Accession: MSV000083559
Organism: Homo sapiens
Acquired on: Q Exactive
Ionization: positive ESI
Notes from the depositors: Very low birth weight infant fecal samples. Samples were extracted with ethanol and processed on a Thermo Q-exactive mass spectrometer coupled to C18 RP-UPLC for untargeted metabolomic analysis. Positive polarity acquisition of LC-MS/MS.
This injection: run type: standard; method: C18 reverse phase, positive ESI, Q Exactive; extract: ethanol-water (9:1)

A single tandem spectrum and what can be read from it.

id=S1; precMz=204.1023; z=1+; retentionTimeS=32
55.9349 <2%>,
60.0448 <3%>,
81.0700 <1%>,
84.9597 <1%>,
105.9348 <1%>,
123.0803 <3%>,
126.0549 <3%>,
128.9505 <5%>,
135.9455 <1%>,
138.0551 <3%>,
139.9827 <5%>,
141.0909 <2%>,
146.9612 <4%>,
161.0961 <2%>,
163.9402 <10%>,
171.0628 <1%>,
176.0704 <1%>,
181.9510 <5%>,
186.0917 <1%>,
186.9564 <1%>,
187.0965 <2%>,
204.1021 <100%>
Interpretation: Tentative composition C12H14NO2+. This scan alone may not settle the call.
